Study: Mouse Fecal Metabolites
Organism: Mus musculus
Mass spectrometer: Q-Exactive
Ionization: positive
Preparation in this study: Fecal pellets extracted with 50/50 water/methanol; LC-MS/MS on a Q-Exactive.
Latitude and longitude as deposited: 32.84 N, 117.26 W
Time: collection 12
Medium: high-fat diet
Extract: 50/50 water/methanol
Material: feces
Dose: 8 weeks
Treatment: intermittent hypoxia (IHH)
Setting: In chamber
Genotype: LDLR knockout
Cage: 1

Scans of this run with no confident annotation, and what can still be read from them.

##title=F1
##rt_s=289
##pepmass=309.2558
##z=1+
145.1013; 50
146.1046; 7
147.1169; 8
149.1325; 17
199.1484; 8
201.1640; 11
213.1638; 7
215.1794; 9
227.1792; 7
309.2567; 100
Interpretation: Ion formula probably C23H33+. Possibly formed in the source.
Assigned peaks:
- 145.1013 C11H13+
- 147.1169 C11H15+
- 149.1325 C11H17+
- 199.1484 C15H19+
- 201.1640 C15H21+
- 213.1638 C16H21+
- 215.1794 C16H23+
- 227.1792 C17H23+
- 309.2567 precursor

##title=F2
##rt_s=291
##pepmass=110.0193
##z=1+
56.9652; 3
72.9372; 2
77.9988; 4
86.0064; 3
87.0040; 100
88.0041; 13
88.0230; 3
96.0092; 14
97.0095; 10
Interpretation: Reads as magnesium adduct ion (MgC2H4N3O+). This scan alone may not settle the call.

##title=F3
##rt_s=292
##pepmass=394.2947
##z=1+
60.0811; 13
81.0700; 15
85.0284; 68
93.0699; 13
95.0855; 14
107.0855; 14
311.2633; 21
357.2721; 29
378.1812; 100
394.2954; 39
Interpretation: The ion is C23H40NO4+. This scan alone may not settle the call.
Assigned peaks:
- 60.0811 C3H10N+
- 81.0700 C6H9+
- 85.0284 C4H5O2+
- 93.0699 C7H9+
- 95.0855 C7H11+
- 107.0855 C8H11+
- 394.2954 precursor

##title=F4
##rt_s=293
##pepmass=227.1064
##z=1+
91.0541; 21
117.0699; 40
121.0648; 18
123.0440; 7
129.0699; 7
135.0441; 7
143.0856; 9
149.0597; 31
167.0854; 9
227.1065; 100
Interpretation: [M+H]+ of C15H14O2; best candidate, uncertain: Pinosylvin methyl ether, COc1cc(O)cc(C=Cc2ccccc2)c1.
Assigned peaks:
- 91.0541 C7H7+
- 117.0699 C9H9+
- 121.0648 C8H9O+
- 123.0440 C7H7O2+
- 129.0699 C10H9+
- 135.0441 C8H7O2+
- 143.0856 C11H11+
- 149.0597 C9H9O2+
- 167.0854 C13H11+
- 227.1065 precursor
Possible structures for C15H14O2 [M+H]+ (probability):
- 0.65 Pinosylvin methyl ether, COc1cc(O)cc(C=Cc2ccccc2)c1
- 0.04 C=C1C(OC)=CC(=O)C1C=Cc1ccccc1
- 0.03 5-methoxy-2-[(E)-2-phenylethenyl]phenol, COc1ccc(C=Cc2ccccc2)c(O)c1
- 0.28 other

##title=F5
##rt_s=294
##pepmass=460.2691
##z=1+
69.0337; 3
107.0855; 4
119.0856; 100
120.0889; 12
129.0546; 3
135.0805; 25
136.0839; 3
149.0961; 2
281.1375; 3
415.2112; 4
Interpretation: By mass alone: 119.0856 C9H11+. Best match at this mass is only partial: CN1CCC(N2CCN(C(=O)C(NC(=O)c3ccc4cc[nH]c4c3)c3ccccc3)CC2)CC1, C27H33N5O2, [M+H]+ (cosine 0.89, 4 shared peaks).

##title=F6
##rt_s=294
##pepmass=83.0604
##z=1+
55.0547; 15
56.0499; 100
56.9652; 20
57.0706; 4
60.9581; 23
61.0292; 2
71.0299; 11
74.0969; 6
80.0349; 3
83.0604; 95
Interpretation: [M+H]+ of C4H6N2; best candidate, uncertain: Fomepizole, Cc1cn[nH]c1.
Assigned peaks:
- 56.0499 C3H6N+
- 83.0604 precursor
Possible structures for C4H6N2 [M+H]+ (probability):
- 0.67 Fomepizole, Cc1cn[nH]c1
- 0.07 4-methylimidazole, Cc1cnc[nH]1
- 0.26 other

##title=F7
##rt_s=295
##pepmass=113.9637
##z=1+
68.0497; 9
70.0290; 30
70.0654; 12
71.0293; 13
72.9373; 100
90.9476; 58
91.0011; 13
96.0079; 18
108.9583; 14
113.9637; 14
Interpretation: Reads as iron adduct ion (FeC2H4NO+).

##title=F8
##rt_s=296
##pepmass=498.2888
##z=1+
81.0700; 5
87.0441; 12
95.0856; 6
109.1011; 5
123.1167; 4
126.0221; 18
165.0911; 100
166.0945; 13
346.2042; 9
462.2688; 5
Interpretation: Likely formula C26H43NO6S ([M+H]+, ion C26H44NO6S+).
Assigned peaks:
- 81.0700 C6H9+
- 87.0441 C4H7O2+
- 95.0856 C7H11+
- 109.1011 C8H13+
- 123.1167 C9H15+
- 126.0221 C2H8NO3S+
- 165.0911 C10H13O2+
- 462.2688 C26H40NO4S+
Possible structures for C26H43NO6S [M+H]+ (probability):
- 0.15 Cc1c(C)c2c(c(C)c1O)CCC(C)(CCCC(C)CCCC(C)C(=O)NCCS(=O)(=O)O)O2 (in silico)
- 0.85 other

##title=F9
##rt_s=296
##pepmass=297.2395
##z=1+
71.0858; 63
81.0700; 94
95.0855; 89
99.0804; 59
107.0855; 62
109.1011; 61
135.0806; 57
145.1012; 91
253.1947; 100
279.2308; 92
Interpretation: The ion is C18H33O3+. This scan alone may not settle the call.
Assigned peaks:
- 71.0858 C5H11+
- 81.0700 C6H9+
- 95.0855 C7H11+
- 99.0804 C6H11O+
- 107.0855 C8H11+
- 109.1011 C8H13+
- 135.0806 C9H11O+
- 145.1012 C11H13+
- 279.2308 C18H31O2+

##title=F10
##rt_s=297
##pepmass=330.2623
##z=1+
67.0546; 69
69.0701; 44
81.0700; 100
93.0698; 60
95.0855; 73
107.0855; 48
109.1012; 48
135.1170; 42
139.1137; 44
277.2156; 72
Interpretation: The ion is C18H36NO4+. This scan alone may not settle the call.
Assigned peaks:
- 67.0546 C5H7+
- 69.0701 C5H9+
- 81.0700 C6H9+
- 93.0698 C7H9+
- 95.0855 C7H11+
- 107.0855 C8H11+
- 109.1012 C8H13+
- 135.1170 C10H15+
- 277.2156 C18H29O2+

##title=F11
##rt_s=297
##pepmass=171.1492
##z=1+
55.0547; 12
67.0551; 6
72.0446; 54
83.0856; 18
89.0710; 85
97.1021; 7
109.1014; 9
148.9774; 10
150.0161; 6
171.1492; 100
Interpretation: Likely formula C9H18N2O ([M+H]+, ion C9H19N2O+).
Assigned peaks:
- 55.0547 C4H7+
- 67.0551 C5H7+
- 72.0446 C3H6NO+
- 83.0856 C6H11+
- 89.0710 C3H9N2O+
- 97.1021 C7H13+
- 109.1014 C8H13+
- 171.1492 precursor
Possible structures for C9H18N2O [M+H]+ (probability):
- 0.16 3-Cyclohexyl-1,1-dimethylurea, CN(C)C(=O)NC1CCCCC1
- 0.84 other

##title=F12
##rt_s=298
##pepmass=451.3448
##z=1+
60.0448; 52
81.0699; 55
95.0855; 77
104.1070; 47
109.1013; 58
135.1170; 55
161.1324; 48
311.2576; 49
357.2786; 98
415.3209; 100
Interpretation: By mass alone: 161.1324 C12H17+, 135.1170 C10H15+, 109.1013 C8H13+, 104.1070 C5H14NO+, 95.0855 C7H11+, 81.0699 C6H9+, 60.0448 C2H6NO+. Commonly read as 104.1070 (choline), though other structures fit.

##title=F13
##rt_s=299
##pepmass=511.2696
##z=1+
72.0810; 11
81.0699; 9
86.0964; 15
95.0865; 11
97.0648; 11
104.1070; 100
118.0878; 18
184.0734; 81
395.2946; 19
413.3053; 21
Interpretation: By mass alone: 104.1070 C5H14NO+, 95.0865 C7H11+, 86.0964 C5H12N+, 81.0699 C6H9+, 72.0810 C4H10N+. Commonly read as 104.1070 (choline), though other structures fit.

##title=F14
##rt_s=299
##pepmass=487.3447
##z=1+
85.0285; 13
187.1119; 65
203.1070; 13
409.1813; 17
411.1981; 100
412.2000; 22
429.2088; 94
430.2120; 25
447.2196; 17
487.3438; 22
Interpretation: Ion formula probably C30H47O5+. This scan alone may not settle the call. Some main peaks are unassigned, so the spectrum may be mixed.

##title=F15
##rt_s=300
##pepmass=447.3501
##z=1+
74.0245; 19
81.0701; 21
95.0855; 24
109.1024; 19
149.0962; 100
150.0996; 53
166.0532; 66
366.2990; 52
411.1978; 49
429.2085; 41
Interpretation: By mass alone: 109.1024 C8H13+, 95.0855 C7H11+, 81.0701 C6H9+, 74.0245 C2H4NO2+.
